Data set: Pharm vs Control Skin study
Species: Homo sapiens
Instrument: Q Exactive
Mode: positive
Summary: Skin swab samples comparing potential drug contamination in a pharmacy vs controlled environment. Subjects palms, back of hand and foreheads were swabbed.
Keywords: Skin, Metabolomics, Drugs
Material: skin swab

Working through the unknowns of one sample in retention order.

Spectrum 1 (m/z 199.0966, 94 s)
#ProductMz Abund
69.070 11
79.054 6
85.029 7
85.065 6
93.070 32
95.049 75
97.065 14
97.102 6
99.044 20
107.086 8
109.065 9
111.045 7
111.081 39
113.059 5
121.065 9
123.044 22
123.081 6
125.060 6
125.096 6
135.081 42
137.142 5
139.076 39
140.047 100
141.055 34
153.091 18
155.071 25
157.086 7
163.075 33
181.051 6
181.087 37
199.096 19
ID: Likely formula C10H14O4 ([M+H]+, ion C10H15O4+). A better scan would help confirm this. Estimated probability 0.81.
Annotated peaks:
  199.096 C10H15O4+ precursor
  181.087 C10H13O3+ (H2O lost)
  163.075 C10H11O2+ (2 H2O lost)
  157.086 C8H13O3+ (C2H2O lost)
  155.071 C8H11O3+ (C2H4O lost)
  153.091 C9H13O2+ (CH2O2 lost)
  141.055 C7H9O3+ (C3H6O lost)
  140.047 C7H8O3+•
  139.076 C8H11O2+ (C2H4O2 lost)
  135.081 C9H11O+ (CH2O2 + H2O lost)
  125.096 C8H13O+ (C2H2O3 lost)
  125.060 C7H9O2+ (C3H6O2 lost)
  123.081 C8H11O+ (C2H4O3 lost)
  123.044 C7H7O2+ (C3H8O2 lost)
  121.065 C8H9O+ (C2H6O3 lost)
  113.059 C6H9O2+ (C4H6O2 lost)
  111.081 C7H11O+ (C3H4O3 lost)
  111.045 C6H7O2+ (C4H8O2 lost)
  109.065 C7H9O+ (C3H6O3 lost)
  107.086 C8H11+ (C2H4O4 lost)
  99.044 C5H7O2+
  97.102 C7H13+
  97.065 C6H9O+
  95.049 C6H7O+
  93.070 C7H9+
  85.065 C5H9O+
  85.029 C4H5O2+
  79.054 C6H7+
  69.070 C5H9+

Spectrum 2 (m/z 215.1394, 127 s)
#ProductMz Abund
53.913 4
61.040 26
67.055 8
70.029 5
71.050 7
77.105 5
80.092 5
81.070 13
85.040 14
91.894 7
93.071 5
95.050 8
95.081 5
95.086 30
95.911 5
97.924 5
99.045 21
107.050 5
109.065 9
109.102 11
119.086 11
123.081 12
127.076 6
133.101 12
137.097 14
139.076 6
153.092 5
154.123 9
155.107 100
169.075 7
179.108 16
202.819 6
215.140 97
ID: Likely formula C10H18N2O3 ([M+H]+, ion C10H19N2O3+). Estimated probability 0.90.
Candidates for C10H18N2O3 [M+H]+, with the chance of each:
  Dethiobiotin, CC1NC(=O)NC1CCCCCC(=O)O (32%)
  something else (68%)
Annotated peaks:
  215.140 C10H19N2O3+ precursor
  155.107 C9H15O2+ (CH4N2O lost)
  154.123 C9H16NO+ (CH3NO2 lost)
  153.092 C9H13O2+ (CH6N2O lost)
  139.076 C8H11O2+ (C2H8N2O lost)
  137.097 C9H13O+ (CH6N2O2 lost)
  127.076 C7H11O2+ (C3H8N2O lost)
  123.081 C8H11O+ (C2H8N2O2 lost)
  119.086 C9H11+ (CH8N2O3 lost)
  109.102 C8H13+
  109.065 C7H9O+
  107.050 C7H7O+
  99.045 C5H7O2+
  95.086 C7H11+
  95.050 C6H7O+
  93.071 C7H9+
  85.040 C3H5N2O+
  81.070 C6H9+
  71.050 C4H7O+
  70.029 C3H4NO+
  67.055 C5H7+

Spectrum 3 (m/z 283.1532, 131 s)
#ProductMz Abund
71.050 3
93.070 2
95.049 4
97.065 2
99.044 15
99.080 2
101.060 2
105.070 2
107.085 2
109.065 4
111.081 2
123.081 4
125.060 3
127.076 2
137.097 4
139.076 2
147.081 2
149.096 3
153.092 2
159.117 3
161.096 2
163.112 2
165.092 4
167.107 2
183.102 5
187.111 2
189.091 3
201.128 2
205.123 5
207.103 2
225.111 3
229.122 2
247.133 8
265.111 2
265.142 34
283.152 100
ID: Neutral losses: H2O to 265.142. Low-mass fragments fit 167.107 C10H15O2+, 165.092 C10H13O2+, 163.112 C11H15O+, 159.117 C12H15+, 153.092 C9H13O2+, 149.096 C10H13O+, 139.076 C8H11O2+, 137.097 C9H13O+, 125.060 C7H9O2+, 123.081 C8H11O+, 111.081 C7H11O+, 109.065 C7H9O+, 107.085 C8H11+, 105.070 C8H9+, 101.060 C5H9O2+, 99.080 C6H11O+, 99.044 C5H7O2+, 97.065 C6H9O+, 95.049 C6H7O+, 93.070 C7H9+, 71.050 C4H7O+. No formula scored well. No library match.

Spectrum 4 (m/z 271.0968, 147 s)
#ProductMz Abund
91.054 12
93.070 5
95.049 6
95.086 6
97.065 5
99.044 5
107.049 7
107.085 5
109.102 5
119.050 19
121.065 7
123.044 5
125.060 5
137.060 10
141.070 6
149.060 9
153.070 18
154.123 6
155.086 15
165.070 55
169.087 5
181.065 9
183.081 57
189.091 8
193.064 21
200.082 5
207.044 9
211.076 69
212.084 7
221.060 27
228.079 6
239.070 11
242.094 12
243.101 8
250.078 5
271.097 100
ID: [M+H]+ of C16H14O4; a weak lead is COc1cc(C=Cc2ccc(O)c(C=O)c2)ccc1O or something close to it. Class: Stilbenes. Estimated probability 0.50.
Candidates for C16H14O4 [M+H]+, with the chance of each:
  COc1cc(C=Cc2ccc(O)c(C=O)c2)ccc1O (12%)
  COc1cc(C=Cc2ccc(O)cc2)cc(C=O)c1O (in silico) (5%)
  something else (83%)
Annotated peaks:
  271.097 C16H15O4+ precursor
  242.094 C15H14O3+•
  239.070 C15H11O3+ (CH4O lost)
  221.060 C15H9O2+ (CH6O2 lost)
  211.076 C14H11O2+ (C2H4O2 lost)
  193.064 C14H9O+ (C2H6O3 lost)
  189.091 C12H13O2+ (C4H2O2 lost)
  183.081 C13H11O+ (C3H4O3 lost)
  181.065 C13H9O+ (C3H6O3 lost)
  165.070 C13H9+
  155.086 C12H11+
  153.070 C12H9+
  149.060 C9H9O2+
  141.070 C11H9+
  137.060 C8H9O2+
  125.060 C7H9O2+
  123.044 C7H7O2+
  121.065 C8H9O+
  119.050 C8H7O+
  107.085 C8H11+
  107.049 C7H7O+
  99.044 C5H7O2+
  97.065 C6H9O+
  95.049 C6H7O+
  93.070 C7H9+
  91.054 C7H7+

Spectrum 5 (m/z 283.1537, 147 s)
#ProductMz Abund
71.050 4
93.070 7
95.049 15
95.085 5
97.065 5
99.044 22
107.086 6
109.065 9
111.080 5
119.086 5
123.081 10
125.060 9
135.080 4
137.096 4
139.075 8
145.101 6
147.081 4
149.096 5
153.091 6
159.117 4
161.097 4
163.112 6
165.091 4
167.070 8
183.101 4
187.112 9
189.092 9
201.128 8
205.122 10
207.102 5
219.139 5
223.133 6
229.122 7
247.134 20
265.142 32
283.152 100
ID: Neutral losses: H2O to 265.142, 2 H2O to 247.134, 3 H2O to 229.122, C2H4O2 to 223.133. Low-mass fragments fit 167.070 C9H11O3+, 165.091 C10H13O2+, 163.112 C11H15O+, 159.117 C12H15+, 153.091 C9H13O2+, 149.096 C10H13O+, 145.101 C11H13+, 137.096 C9H13O+, 135.080 C9H11O+, 125.060 C7H9O2+, 123.081 C8H11O+, 119.086 C9H11+, 111.080 C7H11O+, 109.065 C7H9O+, 107.086 C8H11+, 99.044 C5H7O2+, 97.065 C6H9O+, 95.085 C7H11+, 95.049 C6H7O+, 93.070 C7H9+. No formula scored well. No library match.

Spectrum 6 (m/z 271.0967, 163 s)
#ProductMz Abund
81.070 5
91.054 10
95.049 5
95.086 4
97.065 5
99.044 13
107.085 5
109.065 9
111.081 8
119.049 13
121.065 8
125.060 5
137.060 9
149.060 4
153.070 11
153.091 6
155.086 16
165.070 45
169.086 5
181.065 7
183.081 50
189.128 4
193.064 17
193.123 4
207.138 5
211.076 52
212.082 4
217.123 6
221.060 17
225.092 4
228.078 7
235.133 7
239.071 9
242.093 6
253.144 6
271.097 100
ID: [M+H]+ of C16H14O4; a weak lead is COc1cc(C=Cc2ccc(O)c(C=O)c2)ccc1O or something close to it. Class: Stilbenes. Estimated probability 0.50.
Candidates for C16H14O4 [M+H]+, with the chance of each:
  COc1cc(C=Cc2ccc(O)c(C=O)c2)ccc1O (12%)
  COc1cc(C=Cc2ccc(O)cc2)cc(C=O)c1O (in silico) (5%)
  something else (83%)
Annotated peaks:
  271.097 C16H15O4+ precursor
  242.093 C15H14O3+•
  239.071 C15H11O3+ (CH4O lost)
  228.078 C14H12O3+•
  225.092 C15H13O2+ (CH2O2 lost)
  221.060 C15H9O2+ (CH6O2 lost)
  211.076 C14H11O2+ (C2H4O2 lost)
  183.081 C13H11O+ (C3H4O3 lost)
  181.065 C13H9O+ (C3H6O3 lost)
  165.070 C13H9+
  155.086 C12H11+
  153.070 C12H9+
  149.060 C9H9O2+
  137.060 C8H9O2+
  125.060 C7H9O2+
  121.065 C8H9O+
  119.049 C8H7O+
  109.065 C7H9O+
  107.085 C8H11+
  99.044 C5H7O2+
  97.065 C6H9O+
  95.049 C6H7O+
  91.054 C7H7+
  81.070 C6H9+

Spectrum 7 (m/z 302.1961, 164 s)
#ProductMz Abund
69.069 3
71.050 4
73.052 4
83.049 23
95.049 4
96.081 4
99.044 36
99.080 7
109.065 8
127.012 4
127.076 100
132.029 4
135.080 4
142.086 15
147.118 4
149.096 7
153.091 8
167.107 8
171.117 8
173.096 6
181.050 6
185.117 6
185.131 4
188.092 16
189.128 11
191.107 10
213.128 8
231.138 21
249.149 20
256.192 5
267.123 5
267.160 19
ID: Likely formula C15H27NO5 ([M+H]+, ion C15H28NO5+). Class: Carboxylic acids and derivatives. Estimated probability 0.86.
Annotated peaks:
  267.160 C15H23O4+ (H2O + NH3 lost)
  256.192 C14H26NO3+ (CH2O2 lost)
  249.149 C15H21O3+ (2 H2O + NH3 lost)
  231.138 C15H19O2+ (H9NO3 lost)
  213.128 C15H17O+ (H11NO4 lost)
  191.107 C12H15O2+
  189.128 C13H17O+
  188.092 C8H14NO4+
  185.117 C10H17O3+
  173.096 C12H13O+
  171.117 C13H15+
  167.107 C10H15O2+
  153.091 C9H13O2+
  149.096 C10H13O+
  147.118 C11H15+
  142.086 C7H12NO2+
  132.029 C4H6NO4+
  127.076 C7H11O2+
  109.065 C7H9O+
  99.080 C6H11O+
  99.044 C5H7O2+
  96.081 C6H10N+
  95.049 C6H7O+
  83.049 C5H7O+

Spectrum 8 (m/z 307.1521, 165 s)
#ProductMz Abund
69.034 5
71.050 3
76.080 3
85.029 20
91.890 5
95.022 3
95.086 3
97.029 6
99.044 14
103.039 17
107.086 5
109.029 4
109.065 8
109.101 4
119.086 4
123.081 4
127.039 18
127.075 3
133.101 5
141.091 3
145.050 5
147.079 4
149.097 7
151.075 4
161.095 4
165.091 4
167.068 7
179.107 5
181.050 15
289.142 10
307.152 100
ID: Likely formula C15H24O5 ([M+Na]+, ion C15H24NaO5+). Estimated probability 0.89.
Annotated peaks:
  307.152 C15H24NaO5+ precursor
  289.142 C15H22NaO4+ (H2O lost)
  181.050 C9H9O4+
  179.107 C11H15O2+
  167.068 C7H12NaO3+
  165.091 C10H13O2+
  161.095 C11H13O+
  151.075 C9H11O2+
  149.097 C10H13O+
  145.050 C6H9O4+
  141.091 C8H13O2+
  133.101 C10H13+
  127.075 C7H11O2+
  127.039 C6H7O3+
  123.081 C8H11O+
  119.086 C9H11+
  109.101 C8H13+
  109.065 C7H9O+
  109.029 C6H5O2+
  107.086 C8H11+
  103.039 C4H7O3+
  99.044 C5H7O2+
  97.029 C5H5O2+
  95.086 C7H11+
  85.029 C4H5O2+
  71.050 C4H7O+
  69.034 C4H5O+

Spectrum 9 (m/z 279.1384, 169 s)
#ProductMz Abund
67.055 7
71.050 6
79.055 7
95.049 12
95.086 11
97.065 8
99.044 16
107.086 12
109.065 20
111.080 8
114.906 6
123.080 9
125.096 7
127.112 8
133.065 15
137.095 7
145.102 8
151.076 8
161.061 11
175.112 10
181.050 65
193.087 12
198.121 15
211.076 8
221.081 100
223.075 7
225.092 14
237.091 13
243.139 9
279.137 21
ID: Best ion formula, uncertain: C19H19O2+.

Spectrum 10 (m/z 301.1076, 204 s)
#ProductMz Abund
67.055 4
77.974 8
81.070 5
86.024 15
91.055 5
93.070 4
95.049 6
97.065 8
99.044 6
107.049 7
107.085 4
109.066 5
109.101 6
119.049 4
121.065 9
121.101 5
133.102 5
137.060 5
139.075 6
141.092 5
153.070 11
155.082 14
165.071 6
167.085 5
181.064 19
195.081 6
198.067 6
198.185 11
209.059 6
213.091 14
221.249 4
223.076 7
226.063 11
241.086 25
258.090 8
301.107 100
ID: Likely formula C17H16O5 ([M+H]+, ion C17H17O5+). Estimated probability 0.80.
Candidates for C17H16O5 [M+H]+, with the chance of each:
  COc1cc(C=Cc2cc(C=O)c(O)c(OC)c2)ccc1O (14%)
  COc1cc(C=Cc2cc(C=O)cc(OC)c2O)ccc1O (in silico) (3%)
  something else (83%)
Annotated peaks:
  301.107 C17H17O5+ precursor
  258.090 C15H14O4+•
  241.086 C15H13O3+ (C2H4O2 lost)
  226.063 C14H10O3+•
  223.076 C15H11O2+ (C2H6O3 lost)
  213.091 C14H13O2+ (C3H4O3 lost)
  209.059 C14H9O2+ (C3H8O3 lost)
  198.067 C13H10O2+•
  195.081 C14H11O+
  165.071 C13H9+
  153.070 C12H9+
  139.075 C8H11O2+
  137.060 C8H9O2+
  133.102 C10H13+
  121.101 C9H13+
  121.065 C8H9O+
  119.049 C8H7O+
  109.066 C7H9O+
  107.085 C8H11+
  107.049 C7H7O+
  99.044 C5H7O2+
  97.065 C6H9O+
  95.049 C6H7O+
  93.070 C7H9+
  91.055 C7H7+
  81.070 C6H9+
  67.055 C5H7+

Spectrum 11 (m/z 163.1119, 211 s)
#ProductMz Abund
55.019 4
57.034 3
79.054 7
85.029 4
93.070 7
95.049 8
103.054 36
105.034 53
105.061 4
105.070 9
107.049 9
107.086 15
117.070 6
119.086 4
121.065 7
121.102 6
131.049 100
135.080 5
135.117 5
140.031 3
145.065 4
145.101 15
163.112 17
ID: Composition C11H15O+; not identified further. Estimated probability 1.00.
Candidates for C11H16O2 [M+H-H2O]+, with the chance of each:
  Dihydroactinidiolide, CC1(C)CCCC2(C)OC(=O)C=C12 (4%)
  3-hydroxy-3,7-dimethyl-2,3a,4,7a-tetrahydro-1H-inden-5-one, CC1=CC(=O)CC2C1CCC2(C)O (4%)
  CCC(O)C=CC=CC=CC(C)=O (in silico) (3%)
  something else (89%)
Annotated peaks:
  163.112 C11H15O+ precursor
  145.101 C11H13+ (H2O lost)
  135.117 C10H15+ (CO lost)
  135.080 C9H11O+ (C2H4 lost)
  121.102 C9H13+ (C2H2O lost)
  121.065 C8H9O+ (C3H6 lost)
  119.086 C9H11+ (C2H4O lost)
  117.070 C9H9+ (C2H6O lost)
  107.086 C8H11+ (C3H4O lost)
  107.049 C7H7O+ (C4H8 lost)
  105.070 C8H9+ (C3H6O lost)
  105.034 C7H5O+ (C4H10 lost)
  103.054 C8H7+ (C3H8O lost)
  95.049 C6H7O+ (C5H8 lost)
  93.070 C7H9+ (C4H6O lost)
  79.054 C6H7+ (C5H8O lost)
  55.019 C3H3O+

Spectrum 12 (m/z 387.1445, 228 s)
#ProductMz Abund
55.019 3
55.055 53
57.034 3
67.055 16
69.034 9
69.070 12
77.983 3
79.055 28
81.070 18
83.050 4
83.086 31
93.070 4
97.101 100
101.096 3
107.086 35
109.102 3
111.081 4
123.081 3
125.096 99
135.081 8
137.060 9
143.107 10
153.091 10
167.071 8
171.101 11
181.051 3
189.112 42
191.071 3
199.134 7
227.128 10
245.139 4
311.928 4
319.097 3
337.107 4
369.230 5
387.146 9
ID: Best ion formula, uncertain: C21H23O7+. A better scan would help confirm this. Estimated probability 0.78.
Annotated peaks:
  387.146 C21H23O7+ precursor
  337.107 C20H17O5+ (CH6O2 lost)
  189.112 C9H17O4+
  171.101 C9H15O3+
  167.071 C9H11O3+
  153.091 C9H13O2+
  143.107 C8H15O2+
  137.060 C8H9O2+
  135.081 C9H11O+
  125.096 C8H13O+
  107.086 C8H11+
  97.101 C7H13+
  93.070 C7H9+
  83.086 C6H11+
  83.050 C5H7O+
  81.070 C6H9+
  79.055 C6H7+
  69.070 C5H9+
  69.034 C4H5O+
  67.055 C5H7+
  55.055 C4H7+

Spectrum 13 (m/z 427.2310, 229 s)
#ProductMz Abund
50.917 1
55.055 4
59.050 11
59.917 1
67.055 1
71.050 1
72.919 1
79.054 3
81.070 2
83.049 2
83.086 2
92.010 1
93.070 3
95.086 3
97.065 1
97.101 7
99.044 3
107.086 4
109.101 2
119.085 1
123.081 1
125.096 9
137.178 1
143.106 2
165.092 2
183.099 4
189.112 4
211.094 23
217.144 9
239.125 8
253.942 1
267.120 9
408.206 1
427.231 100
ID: Best ion formula, uncertain: C20H36NaO8+.
Annotated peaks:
  427.231 C20H36NaO8+ precursor
  267.120 C12H20NaO5+
  239.125 C11H20NaO4+
  217.144 C11H21O4+
  211.094 C9H16NaO4+
  189.112 C9H17O4+
  183.099 C8H16NaO3+
  165.092 C10H13O2+
  143.106 C8H15O2+
  125.096 C8H13O+
  123.081 C8H11O+
  119.085 C9H11+
  109.101 C8H13+
  107.086 C8H11+
  99.044 C5H7O2+
  97.101 C7H13+
  97.065 C6H9O+
  95.086 C7H11+
  93.070 C7H9+
  83.086 C6H11+
  83.049 C5H7O+
  81.070 C6H9+
  79.054 C6H7+
  71.050 C4H7O+
  67.055 C5H7+
  59.050 C3H7O+
  55.055 C4H7+

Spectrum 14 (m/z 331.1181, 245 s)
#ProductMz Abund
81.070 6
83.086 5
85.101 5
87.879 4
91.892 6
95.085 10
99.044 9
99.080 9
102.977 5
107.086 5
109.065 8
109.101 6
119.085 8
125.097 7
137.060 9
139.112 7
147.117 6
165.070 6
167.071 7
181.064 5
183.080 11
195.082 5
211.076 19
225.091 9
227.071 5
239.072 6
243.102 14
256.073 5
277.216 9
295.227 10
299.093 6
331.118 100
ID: Best ion formula, uncertain: C18H19O6+. Estimated probability 0.83.
Annotated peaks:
  331.118 C18H19O6+ precursor
  256.073 C15H12O4+•
  243.102 C15H15O3+ (C3H4O3 lost)
  227.071 C14H11O3+
  225.091 C15H13O2+
  211.076 C14H11O2+
  195.082 C14H11O+
  183.080 C13H11O+
  181.064 C13H9O+
  167.071 C9H11O3+
  165.070 C13H9+
  147.117 C11H15+
  137.060 C8H9O2+
  125.097 C8H13O+
  119.085 C9H11+
  109.101 C8H13+
  109.065 C7H9O+
  107.086 C8H11+
  99.080 C6H11O+
  99.044 C5H7O2+
  95.085 C7H11+
  85.101 C6H13+
  83.086 C6H11+
  81.070 C6H9+

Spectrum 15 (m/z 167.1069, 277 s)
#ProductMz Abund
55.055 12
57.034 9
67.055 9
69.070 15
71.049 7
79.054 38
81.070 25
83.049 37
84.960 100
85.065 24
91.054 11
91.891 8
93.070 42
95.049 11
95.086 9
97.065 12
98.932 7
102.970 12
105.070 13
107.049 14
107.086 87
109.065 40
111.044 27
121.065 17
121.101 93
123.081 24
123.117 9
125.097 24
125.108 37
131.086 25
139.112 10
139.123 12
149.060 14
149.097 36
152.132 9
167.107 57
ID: Composition C10H15O2+; not identified further. Estimated probability 1.00.
Annotated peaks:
  167.107 C10H15O2+ precursor
  149.097 C10H13O+ (H2O lost)
  139.112 C9H15O+ (CO lost)
  131.086 C10H11+ (2 H2O lost)
  125.097 C8H13O+ (C2H2O lost)
  123.117 C9H15+ (CO2 lost)
  123.081 C8H11O+ (C2H4O lost)
  121.101 C9H13+ (CH2O2 lost)
  121.065 C8H9O+ (C2H6O lost)
  111.044 C6H7O2+ (C4H8 lost)
  109.065 C7H9O+ (C3H6O lost)
  107.086 C8H11+ (C2H4O2 lost)
  107.049 C7H7O+ (C3H8O lost)
  105.070 C8H9+ (C2H6O2 lost)
  97.065 C6H9O+ (C4H6O lost)
  95.086 C7H11+ (C3H4O2 lost)
  95.049 C6H7O+ (C4H8O lost)
  93.070 C7H9+ (C3H6O2 lost)
  91.054 C7H7+ (C3H8O2 lost)
  85.065 C5H9O+ (C5H6O lost)
  83.049 C5H7O+ (C5H8O lost)
  81.070 C6H9+ (C4H6O2 lost)
  79.054 C6H7+ (C4H8O2 lost)
  71.049 C4H7O+ (C6H8O lost)
  69.070 C5H9+ (C5H6O2 lost)
  67.055 C5H7+
  57.034 C3H5O+
  55.055 C4H7+
